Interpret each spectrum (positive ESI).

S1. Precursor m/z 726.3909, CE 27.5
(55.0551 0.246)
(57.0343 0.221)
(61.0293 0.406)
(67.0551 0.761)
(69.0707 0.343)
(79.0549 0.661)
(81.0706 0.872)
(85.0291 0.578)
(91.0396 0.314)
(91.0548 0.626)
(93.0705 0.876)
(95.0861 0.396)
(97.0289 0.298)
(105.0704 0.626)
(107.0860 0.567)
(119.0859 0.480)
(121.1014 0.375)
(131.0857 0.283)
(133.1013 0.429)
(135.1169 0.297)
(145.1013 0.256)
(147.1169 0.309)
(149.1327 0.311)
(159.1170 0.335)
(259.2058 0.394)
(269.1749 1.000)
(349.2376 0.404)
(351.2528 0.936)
Tentative composition C33H60NO16+.
Fragment ions: 55.0551 C4H7+; 57.0343 C3H5O+; 61.0293 C2H5O2+; 67.0551 C5H7+; 69.0707 C5H9+; 79.0549 C6H7+; 81.0706 C6H9+; 85.0291 C4H5O2+; 91.0396 C3H7O3+; 91.0548 C7H7+; 93.0705 C7H9+; 95.0861 C7H11+; 97.0289 C5H5O2+; 105.0704 C8H9+; 107.0860 C8H11+; 119.0859 C9H11+; 121.1014 C9H13+; 131.0857 C10H11+; 133.1013 C10H13+; 135.1169 C10H15+; 145.1013 C11H13+; 147.1169 C11H15+; 149.1327 C11H17+; 159.1170 C12H15+; 259.2058 C18H27O+; 269.1749 C15H25O4+; 349.2376 C21H33O4+

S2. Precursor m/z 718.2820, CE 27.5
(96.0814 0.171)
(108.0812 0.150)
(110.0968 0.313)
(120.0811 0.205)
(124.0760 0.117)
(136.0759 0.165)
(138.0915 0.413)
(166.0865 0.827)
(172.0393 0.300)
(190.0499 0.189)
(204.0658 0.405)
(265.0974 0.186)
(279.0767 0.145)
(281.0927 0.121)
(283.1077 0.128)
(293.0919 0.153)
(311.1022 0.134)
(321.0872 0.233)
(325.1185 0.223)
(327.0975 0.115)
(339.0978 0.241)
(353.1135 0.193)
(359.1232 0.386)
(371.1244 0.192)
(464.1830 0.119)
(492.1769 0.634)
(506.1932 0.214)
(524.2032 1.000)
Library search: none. Formula: undetermined. Low-mass fragments fit 138.0915 C8H12NO+, 136.0759 C8H10NO+, 124.0760 C7H10NO+, 120.0811 C8H10N+, 110.0968 C7H12N+, 108.0812 C7H10N+, 96.0814 C6H10N+. Often a marker: 136.0759 (tyrosine immonium), 120.0811 (phenylalanine immonium); isomers are possible.

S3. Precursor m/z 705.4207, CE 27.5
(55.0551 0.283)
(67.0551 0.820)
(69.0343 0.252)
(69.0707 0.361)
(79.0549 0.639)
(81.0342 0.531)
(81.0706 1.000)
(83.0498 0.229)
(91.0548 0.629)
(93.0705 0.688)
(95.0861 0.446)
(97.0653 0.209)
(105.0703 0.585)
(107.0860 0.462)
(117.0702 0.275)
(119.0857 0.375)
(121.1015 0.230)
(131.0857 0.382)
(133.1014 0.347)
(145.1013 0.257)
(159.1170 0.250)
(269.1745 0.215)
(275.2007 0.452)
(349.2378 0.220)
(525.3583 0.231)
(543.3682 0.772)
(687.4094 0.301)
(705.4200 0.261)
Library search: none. Formula: undetermined. Losses from the precursor: C6H10O5 to 543.3682, C6H12O6 to 525.3583. Low-mass fragments fit 159.1170 C12H15+, 145.1013 C11H13+, 133.1014 C10H13+, 131.0857 C10H11+, 121.1015 C9H13+, 119.0857 C9H11+, 117.0702 C9H9+, 107.0860 C8H11+, 105.0703 C8H9+, 97.0653 C6H9O+, 95.0861 C7H11+, 93.0705 C7H9+, 91.0548 C7H7+, 83.0498 C5H7O+, 81.0706 C6H9+, 81.0342 C5H5O+, 79.0549 C6H7+. Often a marker: 91.0548 (benzyl or tropylium); isomers are possible.

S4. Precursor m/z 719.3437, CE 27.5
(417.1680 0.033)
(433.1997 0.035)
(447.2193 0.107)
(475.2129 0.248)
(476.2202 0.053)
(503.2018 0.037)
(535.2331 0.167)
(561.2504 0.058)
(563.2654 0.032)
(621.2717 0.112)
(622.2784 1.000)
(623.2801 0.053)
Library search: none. Formula: undetermined.

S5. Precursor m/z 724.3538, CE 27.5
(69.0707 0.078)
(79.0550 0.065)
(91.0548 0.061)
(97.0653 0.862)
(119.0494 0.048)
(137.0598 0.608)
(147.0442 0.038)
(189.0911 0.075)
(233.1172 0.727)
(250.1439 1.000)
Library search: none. Formula candidates: C36H54NO14+ 0.62. Top candidate: [M+NH4]+ of C36H50O14. Assuming C36H54NO14+: main product ions: 250.1439 C14H20NO3+, 233.1172 C14H17O3+, 189.0911 C12H13O2+, 137.0598 C8H9O2+, 119.0494 C8H7O+, 97.0653 C6H9O+, 91.0548 C7H7+, 79.0550 C6H7+, 69.0707 C5H9+.

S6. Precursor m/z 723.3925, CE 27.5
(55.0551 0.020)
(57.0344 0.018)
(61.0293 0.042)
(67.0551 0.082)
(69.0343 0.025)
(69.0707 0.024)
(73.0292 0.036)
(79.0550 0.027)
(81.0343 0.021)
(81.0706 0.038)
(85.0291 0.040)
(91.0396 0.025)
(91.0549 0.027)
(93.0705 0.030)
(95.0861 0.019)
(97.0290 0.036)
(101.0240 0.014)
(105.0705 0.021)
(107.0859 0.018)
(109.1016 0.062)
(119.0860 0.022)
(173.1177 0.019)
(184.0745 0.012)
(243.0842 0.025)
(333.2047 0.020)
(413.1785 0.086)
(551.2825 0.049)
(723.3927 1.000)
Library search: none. Formula: undetermined. Low-mass fragments fit 173.1177 C9H17O3+, 119.0860 C9H11+, 109.1016 C8H13+, 107.0859 C8H11+, 105.0705 C8H9+, 101.0240 C4H5O3+, 97.0290 C5H5O2+, 95.0861 C7H11+, 93.0705 C7H9+, 91.0549 C7H7+, 91.0396 C3H7O3+, 85.0291 C4H5O2+, 81.0706 C6H9+, 79.0550 C6H7+. Often a marker: 91.0549 (benzyl or tropylium); isomers are possible.

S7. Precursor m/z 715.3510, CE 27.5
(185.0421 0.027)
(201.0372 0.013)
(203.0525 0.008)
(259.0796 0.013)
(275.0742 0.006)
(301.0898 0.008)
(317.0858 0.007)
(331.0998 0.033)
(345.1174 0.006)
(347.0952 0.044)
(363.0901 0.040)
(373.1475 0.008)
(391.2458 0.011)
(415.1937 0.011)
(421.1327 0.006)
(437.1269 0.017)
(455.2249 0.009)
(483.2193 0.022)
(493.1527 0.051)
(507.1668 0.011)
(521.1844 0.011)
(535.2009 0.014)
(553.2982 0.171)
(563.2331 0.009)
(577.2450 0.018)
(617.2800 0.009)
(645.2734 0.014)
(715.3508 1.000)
Ion C33H56NaO15+, likely [M+Na]+ of C33H56O15; structure open.
Fragment ions: 185.0421 C6H10NaO5+; 201.0372 C6H10NaO6+; 203.0525 C6H12NaO6+; 259.0796 C9H16NaO7+; 301.0898 C11H18NaO8+; 317.0858 C11H18NaO9+; 347.0952 C12H20NaO10+; 363.0901 C12H20NaO11+; 373.1475 C15H26NaO9+; 391.2458 C21H36NaO5+; 437.1269 C15H26NaO13+; 493.1527 C18H30NaO14+; 521.1844 C20H34NaO14+ (C13H22O lost); 535.2009 C21H36NaO14+ (C12H20O lost); 553.2982 C27H46NaO10+ (C6H10O5 lost); 563.2331 C23H40NaO14+ (C10H16O lost); 617.2800 C27H46NaO14+ (C6H10O lost); 645.2734 C28H46NaO15+ (C5H10 lost); 715.3508 C33H56NaO15+ (precursor)

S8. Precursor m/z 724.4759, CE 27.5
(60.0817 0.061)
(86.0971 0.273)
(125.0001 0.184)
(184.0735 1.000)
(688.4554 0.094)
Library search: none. Formula candidates: C36H71NO11P+ 0.61; C41H67NNaO8+ 0.12. Assuming C36H71NO11P+: main product ions: 688.4554 C36H67NO9P+, 184.0735 C5H15NO4P+, 125.0001 C2H6O4P+, 86.0971 C5H12N+, 60.0817 C3H10N+.

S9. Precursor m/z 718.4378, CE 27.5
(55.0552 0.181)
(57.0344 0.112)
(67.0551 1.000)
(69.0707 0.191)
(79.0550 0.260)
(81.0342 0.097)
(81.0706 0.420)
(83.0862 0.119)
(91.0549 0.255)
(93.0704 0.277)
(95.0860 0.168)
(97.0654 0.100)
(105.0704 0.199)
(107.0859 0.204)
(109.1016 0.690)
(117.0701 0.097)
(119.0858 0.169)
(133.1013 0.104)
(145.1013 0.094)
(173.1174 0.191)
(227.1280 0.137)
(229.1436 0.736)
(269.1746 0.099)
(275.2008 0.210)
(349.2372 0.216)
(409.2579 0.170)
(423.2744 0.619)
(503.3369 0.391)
Ion C36H64NO13+, likely [M+NH4]+ of C36H60O13; structure open.
Fragment ions: 55.0552 C4H7+; 57.0344 C3H5O+; 67.0551 C5H7+; 69.0707 C5H9+; 79.0550 C6H7+; 81.0342 C5H5O+; 81.0706 C6H9+; 83.0862 C6H11+; 91.0549 C7H7+; 93.0704 C7H9+; 95.0860 C7H11+; 97.0654 C6H9O+; 105.0704 C8H9+; 107.0859 C8H11+; 109.1016 C8H13+; 117.0701 C9H9+; 119.0858 C9H11+; 133.1013 C10H13+; 145.1013 C11H13+; 173.1174 C9H17O3+; 227.1280 C12H19O4+; 229.1436 C12H21O4+; 269.1746 C15H25O4+; 275.2008 C18H27O2+; 349.2372 C21H33O4+; 423.2744 C24H39O6+

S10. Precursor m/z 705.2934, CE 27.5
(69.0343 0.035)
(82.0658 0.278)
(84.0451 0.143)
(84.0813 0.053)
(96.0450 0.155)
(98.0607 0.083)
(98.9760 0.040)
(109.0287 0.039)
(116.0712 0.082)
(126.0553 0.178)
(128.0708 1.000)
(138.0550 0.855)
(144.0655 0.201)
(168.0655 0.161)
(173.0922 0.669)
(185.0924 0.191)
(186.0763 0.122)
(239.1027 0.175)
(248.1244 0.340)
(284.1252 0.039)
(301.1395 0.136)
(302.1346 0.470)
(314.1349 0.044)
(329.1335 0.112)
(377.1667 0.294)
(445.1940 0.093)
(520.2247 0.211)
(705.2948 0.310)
Ion C28H45N6O15+, likely [M+H]+ of C28H44N6O15; structure open. Class: Carboxylic acids and derivatives.
Fragment ions: 82.0658 C5H8N+; 84.0451 C4H6NO+; 84.0813 C5H10N+; 96.0450 C5H6NO+; 98.0607 C5H8NO+; 116.0712 C5H10NO2+; 126.0553 C6H8NO2+; 128.0708 C6H10NO2+; 138.0550 C7H8NO2+; 144.0655 C6H10NO3+; 168.0655 C8H10NO3+; 173.0922 C7H13N2O3+; 185.0924 C8H13N2O3+; 186.0763 C8H12NO4+; 239.1027 C11H15N2O4+; 248.1244 C9H18N3O5+; 301.1395 C13H21N2O6+; 302.1346 C10H18N6O5+•; 314.1349 C13H20N3O6+; 520.2247 C19H38NO15+ (C9H7N5 lost); 705.2948 C28H45N6O15+ (precursor)

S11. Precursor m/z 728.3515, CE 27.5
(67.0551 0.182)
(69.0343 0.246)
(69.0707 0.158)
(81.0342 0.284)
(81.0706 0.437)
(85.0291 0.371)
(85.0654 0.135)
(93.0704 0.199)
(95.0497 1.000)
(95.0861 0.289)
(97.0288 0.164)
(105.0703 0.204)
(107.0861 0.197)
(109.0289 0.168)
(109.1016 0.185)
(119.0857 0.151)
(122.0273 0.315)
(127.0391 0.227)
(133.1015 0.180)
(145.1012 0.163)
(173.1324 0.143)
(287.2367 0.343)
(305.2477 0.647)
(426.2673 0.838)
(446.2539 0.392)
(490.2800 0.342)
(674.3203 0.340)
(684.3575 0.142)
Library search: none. Formula: undetermined. Losses from the precursor: 3 H2O to 674.3203. Low-mass fragments fit 145.1012 C11H13+, 133.1015 C10H13+, 127.0391 C6H7O3+, 119.0857 C9H11+, 109.1016 C8H13+, 109.0289 C6H5O2+, 107.0861 C8H11+, 105.0703 C8H9+, 97.0288 C5H5O2+, 95.0861 C7H11+, 95.0497 C6H7O+, 93.0704 C7H9+, 85.0654 C5H9O+, 85.0291 C4H5O2+, 81.0706 C6H9+, 81.0342 C5H5O+.

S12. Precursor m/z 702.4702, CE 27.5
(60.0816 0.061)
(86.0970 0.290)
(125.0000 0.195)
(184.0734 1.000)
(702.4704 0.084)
Tentative composition C37H69NO9P+.
Fragment ions: 60.0816 C3H10N+; 86.0970 C5H12N+; 125.0000 C2H6O4P+; 184.0734 C5H15NO4P+; 702.4704 C37H69NO9P+ (precursor)

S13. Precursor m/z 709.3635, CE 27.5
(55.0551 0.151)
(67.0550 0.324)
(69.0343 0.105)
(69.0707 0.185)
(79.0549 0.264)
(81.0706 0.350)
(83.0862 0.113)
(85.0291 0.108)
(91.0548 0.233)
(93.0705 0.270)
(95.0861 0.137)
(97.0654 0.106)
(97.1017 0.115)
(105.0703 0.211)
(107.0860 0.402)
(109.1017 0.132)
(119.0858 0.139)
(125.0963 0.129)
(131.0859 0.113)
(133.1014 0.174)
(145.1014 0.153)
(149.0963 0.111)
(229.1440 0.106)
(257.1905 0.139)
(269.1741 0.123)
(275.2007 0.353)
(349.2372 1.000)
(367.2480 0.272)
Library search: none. Formula candidates: C33H57O16+ 0.82. Top candidate: [M+H]+ of C33H56O16. Assuming C33H57O16+: main product ions: 367.2480 C21H35O5+, 349.2372 C21H33O4+, 275.2007 C18H27O2+, 257.1905 C18H25O+, 229.1440 C12H21O4+, 149.0963 C10H13O+, 145.1014 C11H13+, 133.1014 C10H13+, 131.0859 C10H11+, 125.0963 C8H13O+, 119.0858 C9H11+, 109.1017 C8H13+, 107.0860 C8H11+, 105.0703 C8H9+, 97.1017 C7H13+, 97.0654 C6H9O+, 95.0861 C7H11+, 93.0705 C7H9+, 91.0548 C7H7+, 85.0291 C4H5O2+, 83.0862 C6H11+, 81.0706 C6H9+, 79.0549 C6H7+, 69.0707 C5H9+, 69.0343 C4H5O+, 67.0550 C5H7+, 55.0551 C4H7+.

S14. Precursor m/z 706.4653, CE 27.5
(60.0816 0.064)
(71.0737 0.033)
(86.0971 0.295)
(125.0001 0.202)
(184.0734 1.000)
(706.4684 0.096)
Composition C36H69NO10P+; not identified further. Class: Glycerophospholipids.
Fragment ions: 60.0816 C3H10N+; 86.0971 C5H12N+; 125.0001 C2H6O4P+; 184.0734 C5H15NO4P+; 706.4684 C36H69NO10P+ (precursor)

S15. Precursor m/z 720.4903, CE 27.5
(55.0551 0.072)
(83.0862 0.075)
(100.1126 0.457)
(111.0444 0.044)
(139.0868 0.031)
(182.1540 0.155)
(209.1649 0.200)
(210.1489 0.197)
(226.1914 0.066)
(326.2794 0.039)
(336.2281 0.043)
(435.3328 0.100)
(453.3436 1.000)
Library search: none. Formula: undetermined. Low-mass fragments fit 100.1126 C6H14N+, 83.0862 C6H11+.

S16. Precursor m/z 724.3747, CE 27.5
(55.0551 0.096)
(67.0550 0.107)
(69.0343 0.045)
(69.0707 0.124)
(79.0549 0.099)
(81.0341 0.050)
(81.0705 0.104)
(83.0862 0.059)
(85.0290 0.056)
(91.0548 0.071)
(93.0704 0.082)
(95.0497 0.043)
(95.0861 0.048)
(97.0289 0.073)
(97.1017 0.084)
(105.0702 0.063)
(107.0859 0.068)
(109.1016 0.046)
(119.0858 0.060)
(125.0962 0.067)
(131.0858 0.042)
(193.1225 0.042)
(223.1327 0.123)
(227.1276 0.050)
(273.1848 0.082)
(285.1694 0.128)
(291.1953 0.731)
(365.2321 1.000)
Ion C33H58NO16+, likely [M+NH4]+ of C33H54O16; structure open.

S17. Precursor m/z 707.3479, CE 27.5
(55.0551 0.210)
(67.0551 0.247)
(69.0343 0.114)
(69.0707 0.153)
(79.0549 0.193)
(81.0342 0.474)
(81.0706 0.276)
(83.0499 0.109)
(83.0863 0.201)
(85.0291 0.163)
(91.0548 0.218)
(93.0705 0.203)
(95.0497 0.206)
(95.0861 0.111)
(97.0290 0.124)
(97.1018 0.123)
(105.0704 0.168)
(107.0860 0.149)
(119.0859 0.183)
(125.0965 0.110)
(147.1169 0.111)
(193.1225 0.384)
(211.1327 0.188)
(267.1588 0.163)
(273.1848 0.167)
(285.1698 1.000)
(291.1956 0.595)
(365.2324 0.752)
Tentative composition C33H55O16+.
Fragment ions: 55.0551 C4H7+; 67.0551 C5H7+; 69.0343 C4H5O+; 69.0707 C5H9+; 79.0549 C6H7+; 81.0342 C5H5O+; 81.0706 C6H9+; 83.0499 C5H7O+; 83.0863 C6H11+; 85.0291 C4H5O2+; 91.0548 C7H7+; 93.0705 C7H9+; 95.0497 C6H7O+; 95.0861 C7H11+; 97.0290 C5H5O2+; 97.1018 C7H13+; 105.0704 C8H9+; 107.0860 C8H11+; 119.0859 C9H11+; 125.0965 C8H13O+; 147.1169 C11H15+; 193.1225 C12H17O2+; 211.1327 C12H19O3+; 273.1848 C18H25O2+; 285.1698 C15H25O5+; 291.1956 C18H27O3+; 365.2324 C21H33O5+

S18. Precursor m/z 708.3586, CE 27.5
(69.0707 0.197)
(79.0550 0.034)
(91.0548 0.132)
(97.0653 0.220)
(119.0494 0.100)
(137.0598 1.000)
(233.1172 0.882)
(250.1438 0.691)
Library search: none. Formula candidates: C36H54NO13+ 0.57. Top candidate: [M+NH4]+ of C36H50O13. Assuming C36H54NO13+: peaks explained: 250.1438 C14H20NO3+, 233.1172 C14H17O3+, 137.0598 C8H9O2+, 119.0494 C8H7O+, 97.0653 C6H9O+, 91.0548 C7H7+, 69.0707 C5H9+.

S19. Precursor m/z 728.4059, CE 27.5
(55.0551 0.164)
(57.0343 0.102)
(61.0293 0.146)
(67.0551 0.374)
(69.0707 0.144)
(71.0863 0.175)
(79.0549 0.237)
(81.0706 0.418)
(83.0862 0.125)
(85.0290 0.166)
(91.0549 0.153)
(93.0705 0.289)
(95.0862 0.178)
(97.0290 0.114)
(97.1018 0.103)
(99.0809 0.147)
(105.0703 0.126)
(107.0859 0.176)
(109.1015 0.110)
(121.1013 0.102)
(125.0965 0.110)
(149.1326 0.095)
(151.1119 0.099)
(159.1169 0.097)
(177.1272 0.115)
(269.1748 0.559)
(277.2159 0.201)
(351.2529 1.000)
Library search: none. Formula: undetermined. Low-mass fragments fit 159.1169 C12H15+, 151.1119 C10H15O+, 149.1326 C11H17+, 125.0965 C8H13O+, 121.1013 C9H13+, 109.1015 C8H13+, 107.0859 C8H11+, 105.0703 C8H9+, 99.0809 C6H11O+, 97.1018 C7H13+, 97.0290 C5H5O2+, 95.0862 C7H11+, 93.0705 C7H9+, 91.0549 C7H7+, 85.0290 C4H5O2+, 83.0862 C6H11+, 81.0706 C6H9+, 79.0549 C6H7+. Often a marker: 91.0549 (benzyl or tropylium); isomers are possible.

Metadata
Study organism: Boehmeria nivea
Instrument: Q Exactive
Study: Reference metabolome of Boehmeria nivea, several tissues, redundant spectra removed
